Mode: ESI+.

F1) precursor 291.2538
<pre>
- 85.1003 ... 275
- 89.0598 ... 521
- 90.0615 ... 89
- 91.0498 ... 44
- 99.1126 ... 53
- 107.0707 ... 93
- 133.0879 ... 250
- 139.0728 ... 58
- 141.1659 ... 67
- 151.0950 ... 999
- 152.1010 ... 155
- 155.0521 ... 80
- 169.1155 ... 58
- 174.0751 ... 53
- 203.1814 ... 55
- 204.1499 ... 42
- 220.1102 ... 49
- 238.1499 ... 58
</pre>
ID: The ion is C16H35O4+. A better scan would help confirm this. Much of the strong signal is not assigned to this ion. tR 5.8 min.

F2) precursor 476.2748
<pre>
- 133.0826 ... 62
- 173.1317 ... 47 "C13H17+"
- 176.9939 ... 48
- 195.0035 ... 54 "C3H9NaO6P+"
- 247.9991 ... 36
- 313.2751 ... 240
- 314.2743 ... 90
- 339.2900 ... 42
- 353.2717 ... 49
- 371.2607 ... 43
- 415.2285 ... 149
- 433.2325 ... 929 "C19H39NaO7P+ (loss of C2H5N)"
- 434.1811 ... 36
- 434.2343 ... 219
- 436.1560 ... 41
- 467.2072 ... 39
- 473.3495 ... 55
- 476.2732 ... 999 "precursor"
</pre>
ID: Probably LPE 16:0, C21H44NO7P, as [M+Na]+. Estimated probability 0.74. tR 5.8 min.

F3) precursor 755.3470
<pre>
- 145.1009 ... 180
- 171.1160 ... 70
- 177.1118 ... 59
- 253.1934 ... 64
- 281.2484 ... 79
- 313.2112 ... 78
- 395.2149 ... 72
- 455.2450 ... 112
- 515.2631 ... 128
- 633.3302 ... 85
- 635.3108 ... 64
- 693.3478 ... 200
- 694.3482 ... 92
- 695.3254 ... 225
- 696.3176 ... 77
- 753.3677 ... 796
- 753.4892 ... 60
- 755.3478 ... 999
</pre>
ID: Ion formula probably C35H56NaO16+. This ion alone may not settle the call. tR 5.8 min.

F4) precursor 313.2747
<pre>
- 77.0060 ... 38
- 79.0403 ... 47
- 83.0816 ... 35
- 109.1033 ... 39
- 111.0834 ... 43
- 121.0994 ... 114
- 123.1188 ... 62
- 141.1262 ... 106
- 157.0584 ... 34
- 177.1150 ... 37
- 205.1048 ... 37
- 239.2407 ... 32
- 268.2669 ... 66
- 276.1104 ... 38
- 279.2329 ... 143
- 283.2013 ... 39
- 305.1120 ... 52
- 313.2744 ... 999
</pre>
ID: Ion formula probably C19H37O3+. A better scan would help confirm this. tR 5.8 min.

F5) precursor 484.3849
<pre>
- 85.1013 ... 101 "C6H13+"
- 89.0580 ... 199
- 133.0849 ... 293 "C6H13O3+"
- 141.1650 ... 87
- 177.1140 ... 72
- 229.2164 ... 92 "C14H29O2+"
- 273.2490 ... 80
- 309.2966 ... 99
- 313.2708 ... 47
- 327.2027 ... 137
- 340.2939 ... 116
- 341.3065 ... 71
- 423.3333 ... 48
- 467.3587 ... 999 "C24H51O8+ (loss of NH3)"
- 468.3583 ... 417
- 469.3689 ... 47
- 481.3130 ... 97
- 484.3849 ... 600 "precursor"
</pre>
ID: Ion formula probably C24H54NO8+. A better scan would help confirm this. Estimated probability 0.70. tR 5.9 min.
Chance of each structure for C24H50O8 [M+NH4]+: 24% CCCCCCCCCCOCCOCCOCCOCCOCCOCCOCCO; 76% other

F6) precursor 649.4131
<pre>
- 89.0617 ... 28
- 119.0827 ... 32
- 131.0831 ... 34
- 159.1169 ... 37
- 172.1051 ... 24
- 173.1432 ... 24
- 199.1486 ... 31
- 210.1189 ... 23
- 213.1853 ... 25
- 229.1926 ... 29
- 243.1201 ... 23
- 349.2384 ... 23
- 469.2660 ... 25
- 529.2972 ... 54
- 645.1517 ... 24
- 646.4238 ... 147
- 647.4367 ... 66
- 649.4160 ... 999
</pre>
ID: The ion is C31H62NaO12+. This ion alone may not settle the call. tR 5.9 min.

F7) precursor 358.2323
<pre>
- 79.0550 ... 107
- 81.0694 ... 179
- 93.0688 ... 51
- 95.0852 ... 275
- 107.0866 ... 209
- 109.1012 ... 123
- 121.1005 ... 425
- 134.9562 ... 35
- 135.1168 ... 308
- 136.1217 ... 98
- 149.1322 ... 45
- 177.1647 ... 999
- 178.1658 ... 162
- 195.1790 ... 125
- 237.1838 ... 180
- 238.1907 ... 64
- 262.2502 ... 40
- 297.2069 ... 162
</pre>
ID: Small ions: 135.1168 C10H15+, 121.1005 C9H13+, 109.1012 C8H13+, 95.0852 C7H11+, 81.0694 C6H9+. tR 5.7 min.

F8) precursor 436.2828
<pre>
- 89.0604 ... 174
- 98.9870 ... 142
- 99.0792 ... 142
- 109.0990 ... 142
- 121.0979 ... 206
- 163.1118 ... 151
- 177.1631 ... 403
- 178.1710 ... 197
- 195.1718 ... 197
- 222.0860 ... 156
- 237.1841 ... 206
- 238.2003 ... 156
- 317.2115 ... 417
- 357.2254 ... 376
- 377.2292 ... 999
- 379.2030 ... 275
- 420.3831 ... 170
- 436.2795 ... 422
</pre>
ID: Ion formula probably C21H43NO6P+. A better scan would help confirm this. tR 5.8 min.

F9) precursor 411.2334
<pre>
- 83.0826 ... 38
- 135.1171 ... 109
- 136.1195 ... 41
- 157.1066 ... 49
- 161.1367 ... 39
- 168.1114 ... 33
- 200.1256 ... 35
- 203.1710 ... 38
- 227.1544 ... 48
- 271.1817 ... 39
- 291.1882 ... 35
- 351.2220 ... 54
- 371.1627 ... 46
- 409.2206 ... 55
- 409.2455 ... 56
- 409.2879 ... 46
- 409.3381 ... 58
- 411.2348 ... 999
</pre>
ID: Small ions: 135.1171 C10H15+. tR 5.8 min.

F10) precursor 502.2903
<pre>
- 120.9669 ... 60
- 123.1175 ... 81 "C9H15+"
- 133.0851 ... 48 "C6H13O3+"
- 195.0009 ... 77
- 203.1792 ... 63 "C15H23+"
- 327.2893 ... 72 "C20H39O3+"
- 328.2919 ... 117
- 329.3008 ... 69
- 339.2966 ... 53
- 433.1890 ... 111
- 441.2363 ... 100 "C21H39NaO6P+ (loss of C2H7NO)"
- 459.2484 ... 564 "C21H41NaO7P+ (loss of C2H5N)"
- 460.2502 ... 176
- 461.2470 ... 53
- 475.2157 ... 49
- 499.2866 ... 85
- 499.8075 ... 69
- 502.2917 ... 999 "precursor"
</pre>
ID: Probably LPE 18:1, C23H46NO7P, as [M+Na]+. Estimated probability 0.74. tR 6.0 min.

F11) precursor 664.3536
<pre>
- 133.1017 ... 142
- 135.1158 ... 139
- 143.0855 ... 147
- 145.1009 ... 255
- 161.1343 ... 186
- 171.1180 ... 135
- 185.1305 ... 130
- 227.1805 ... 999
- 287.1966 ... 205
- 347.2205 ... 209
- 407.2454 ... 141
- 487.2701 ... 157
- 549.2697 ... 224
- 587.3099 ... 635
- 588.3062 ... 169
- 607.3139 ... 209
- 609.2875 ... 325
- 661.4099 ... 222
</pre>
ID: Ion formula probably C31H54NO14+. This ion alone may not settle the call. tR 5.8 min.

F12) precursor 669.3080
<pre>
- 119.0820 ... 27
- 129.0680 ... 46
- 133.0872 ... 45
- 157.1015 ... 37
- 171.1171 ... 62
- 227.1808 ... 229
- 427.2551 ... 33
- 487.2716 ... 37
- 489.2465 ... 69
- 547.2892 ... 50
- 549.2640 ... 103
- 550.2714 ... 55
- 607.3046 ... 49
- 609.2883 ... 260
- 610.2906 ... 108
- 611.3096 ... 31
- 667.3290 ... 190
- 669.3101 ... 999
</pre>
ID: Ion formula probably C31H50NaO14+. A better scan would help confirm this. tR 5.7 min.

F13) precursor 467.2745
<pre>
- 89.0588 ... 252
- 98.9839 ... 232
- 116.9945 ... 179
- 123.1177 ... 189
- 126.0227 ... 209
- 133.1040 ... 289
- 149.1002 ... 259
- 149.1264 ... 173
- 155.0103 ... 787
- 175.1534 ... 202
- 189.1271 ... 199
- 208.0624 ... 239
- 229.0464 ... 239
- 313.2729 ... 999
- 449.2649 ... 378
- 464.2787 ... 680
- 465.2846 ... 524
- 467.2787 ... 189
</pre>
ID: No annotation. tR 5.8 min.

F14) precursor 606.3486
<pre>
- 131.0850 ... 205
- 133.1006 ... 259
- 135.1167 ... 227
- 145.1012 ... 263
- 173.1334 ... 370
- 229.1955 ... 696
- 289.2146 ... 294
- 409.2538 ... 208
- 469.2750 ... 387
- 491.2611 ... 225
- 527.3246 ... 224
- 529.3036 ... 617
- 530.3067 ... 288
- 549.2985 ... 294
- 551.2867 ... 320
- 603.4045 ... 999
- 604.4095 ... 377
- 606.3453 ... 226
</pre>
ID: Ion formula probably C29H52NO12+. This ion alone may not settle the call. tR 6.0 min.

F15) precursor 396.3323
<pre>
- 85.1004 ... 98 "C6H13+"
- 89.0577 ... 202
- 107.0711 ... 57 "C4H11O3+"
- 117.0973 ... 47
- 133.0858 ... 232 "C6H13O3+"
- 171.0137 ... 46
- 181.0446 ... 38
- 195.1203 ... 49
- 229.2212 ... 70
- 239.1501 ... 286
- 273.2526 ... 56
- 295.2260 ... 43
- 296.2898 ... 51
- 353.2444 ... 42
- 379.3041 ... 999 "C20H43O6+ (loss of NH3)"
- 380.3116 ... 184
- 381.3192 ... 76
- 394.2933 ... 44
</pre>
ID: Tentatively 2-[2-[2-[2-(2-decoxyethoxy)ethoxy]ethoxy]ethoxy]ethanol, CCCCCCCCCCOCCOCCOCCOCCOCCO or a related isomer (C20H42O6, [M+NH4]+). A better scan would help confirm this. Estimated probability 0.52. tR 5.9 min.
Chance of each structure for C20H42O6 [M+NH4]+: 52% 2-[2-[2-[2-(2-decoxyethoxy)ethoxy]ethoxy]ethoxy]ethanol, CCCCCCCCCCOCCOCCOCCOCCOCCO; 6% CCCCC(C)CCCCOCCOCCOCCOCCOCCO; 4% CCCCCC(CCC)COCCOCCOCCOCCOCCO; 38% other

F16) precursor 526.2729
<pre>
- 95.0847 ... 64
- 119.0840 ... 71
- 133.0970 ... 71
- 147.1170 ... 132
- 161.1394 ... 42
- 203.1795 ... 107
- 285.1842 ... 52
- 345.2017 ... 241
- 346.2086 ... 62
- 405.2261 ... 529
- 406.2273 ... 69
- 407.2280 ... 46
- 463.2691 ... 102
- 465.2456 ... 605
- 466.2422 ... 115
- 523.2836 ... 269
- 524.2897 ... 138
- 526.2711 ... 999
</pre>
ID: Losses from the precursor: C6H12O6 to 346.2086. Small ions: 161.1394 C6H17N4O+, 147.1170 C11H15+, 133.0970 C5H13N2O2+. tR 5.8 min.

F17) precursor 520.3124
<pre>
- 119.0845 ... 161 "C9H11+"
- 121.0987 ... 211
- 133.0989 ... 136
- 147.1171 ... 299 "C11H15+"
- 161.1323 ... 204 "C12H17+"
- 203.1798 ... 999 "C15H23+"
- 204.1821 ... 183
- 261.2202 ... 184 "C18H29O+"
- 263.2015 ... 254
- 264.2011 ... 136
- 323.2231 ... 368 "C22H29NO+•"
- 381.2663 ... 154
- 383.2426 ... 620 "C21H35O6+"
- 441.2876 ... 243
- 443.2637 ... 896 "C23H39O8+ (loss of C2H7NO2)"
- 444.2691 ... 269
- 463.2672 ... 126
- 520.3177 ... 223
</pre>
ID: The ion is C25H46NO10+. A better scan would help confirm this. Estimated probability 0.92. tR 5.8 min.

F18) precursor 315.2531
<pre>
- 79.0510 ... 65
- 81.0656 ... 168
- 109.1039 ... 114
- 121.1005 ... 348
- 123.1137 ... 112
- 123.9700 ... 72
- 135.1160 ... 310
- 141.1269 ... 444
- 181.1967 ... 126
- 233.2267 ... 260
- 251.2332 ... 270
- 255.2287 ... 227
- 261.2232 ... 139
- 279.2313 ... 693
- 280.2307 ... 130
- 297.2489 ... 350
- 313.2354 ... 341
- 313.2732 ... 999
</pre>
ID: The ion is C18H35O4+. A better scan would help confirm this. tR 5.8 min.

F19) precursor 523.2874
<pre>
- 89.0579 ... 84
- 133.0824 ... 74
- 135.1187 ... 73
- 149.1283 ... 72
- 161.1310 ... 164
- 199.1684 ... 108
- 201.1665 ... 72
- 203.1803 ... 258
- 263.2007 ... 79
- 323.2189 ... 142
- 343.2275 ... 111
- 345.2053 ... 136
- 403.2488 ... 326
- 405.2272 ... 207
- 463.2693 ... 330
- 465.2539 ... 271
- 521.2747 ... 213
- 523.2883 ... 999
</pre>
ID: Ion formula probably C26H44NaO9+. tR 5.8 min.

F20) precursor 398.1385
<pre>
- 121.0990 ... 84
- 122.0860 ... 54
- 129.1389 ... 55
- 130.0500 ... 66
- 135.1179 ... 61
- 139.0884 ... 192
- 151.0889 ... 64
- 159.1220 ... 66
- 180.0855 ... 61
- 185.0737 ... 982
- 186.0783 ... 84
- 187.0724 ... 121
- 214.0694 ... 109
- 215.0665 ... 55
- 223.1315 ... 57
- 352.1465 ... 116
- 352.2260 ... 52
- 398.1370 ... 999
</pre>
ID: Small ions: 130.0500 C5H8NO3+, 129.1389 C7H17N2+. tR 5.8 min.

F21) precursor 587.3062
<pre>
- 119.0879 ... 83
- 129.0664 ... 114
- 133.0824 ... 85
- 143.0875 ... 85
- 145.1039 ... 83
- 146.0985 ... 107
- 157.1017 ... 132 "C12H13+"
- 159.1192 ... 92
- 171.1184 ... 113
- 184.1250 ... 71
- 227.1789 ... 999 "C17H23+"
- 228.1820 ... 233
- 287.2046 ... 200
- 288.2039 ... 106
- 289.2224 ... 79
- 313.2730 ... 74 "C19H37O3+"
- 465.2859 ... 79
- 525.2885 ... 97
</pre>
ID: Ion formula probably C29H47O12+. A better scan would help confirm this. Estimated probability 0.79. tR 5.8 min.

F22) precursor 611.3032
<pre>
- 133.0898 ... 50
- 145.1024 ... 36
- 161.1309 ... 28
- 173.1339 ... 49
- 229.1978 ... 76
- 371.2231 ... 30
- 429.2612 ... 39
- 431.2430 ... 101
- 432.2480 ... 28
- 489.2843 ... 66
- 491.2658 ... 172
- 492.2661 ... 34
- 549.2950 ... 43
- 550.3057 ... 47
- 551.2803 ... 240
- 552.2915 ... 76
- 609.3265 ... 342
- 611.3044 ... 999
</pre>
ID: Ion formula probably C29H48NaO12+. A better scan would help confirm this. tR 5.9 min.

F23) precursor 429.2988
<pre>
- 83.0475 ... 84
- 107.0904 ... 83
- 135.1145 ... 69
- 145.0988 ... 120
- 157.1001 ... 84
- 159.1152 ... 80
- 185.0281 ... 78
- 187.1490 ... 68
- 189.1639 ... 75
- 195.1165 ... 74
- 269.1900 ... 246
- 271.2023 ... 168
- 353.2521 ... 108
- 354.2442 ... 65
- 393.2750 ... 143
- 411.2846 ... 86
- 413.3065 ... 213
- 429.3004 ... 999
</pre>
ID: The ion is C27H41O4+. A better scan would help confirm this. tR 5.7 min.

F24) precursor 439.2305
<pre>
- 79.0520 ... 14
- 81.0698 ... 13 "C6H9+"
- 93.0686 ... 18
- 95.0858 ... 16 "C7H11+"
- 109.1005 ... 20 "C8H13+"
- 121.1000 ... 24
- 122.0994 ... 9
- 135.1152 ... 20
- 177.1631 ... 42 "C13H21+"
- 259.1710 ... 12
- 317.2015 ... 9
- 319.1481 ... 10
- 319.1895 ... 50 "C19H27O4+"
- 320.1898 ... 23
- 379.2087 ... 150 "C19H32NaO6+ (loss of C2H4O2)"
- 380.2131 ... 40
- 437.2492 ... 45
- 439.2308 ... 999 "precursor"
</pre>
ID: The ion is C21H36NaO8+. A better scan would help confirm this. Estimated probability 0.92. tR 5.7 min.

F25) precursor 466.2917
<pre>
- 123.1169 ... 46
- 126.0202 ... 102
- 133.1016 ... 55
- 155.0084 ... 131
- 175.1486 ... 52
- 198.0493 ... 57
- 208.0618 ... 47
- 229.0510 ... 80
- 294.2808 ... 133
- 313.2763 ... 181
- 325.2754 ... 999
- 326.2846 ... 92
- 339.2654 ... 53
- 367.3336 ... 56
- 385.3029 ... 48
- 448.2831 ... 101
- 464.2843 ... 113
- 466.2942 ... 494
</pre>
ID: Ion formula probably C22H45NO7P+. tR 5.7 min.

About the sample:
Source: Homo sapiens
Mass spectrometer: maXis
Preparation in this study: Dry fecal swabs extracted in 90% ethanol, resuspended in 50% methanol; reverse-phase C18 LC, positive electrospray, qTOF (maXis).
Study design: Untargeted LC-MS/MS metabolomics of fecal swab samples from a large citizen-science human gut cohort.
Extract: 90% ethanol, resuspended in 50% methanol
Material: feces
Clinical group: unhealthy (not otherwise specified)
Dataset: AmericanGut3K dataset
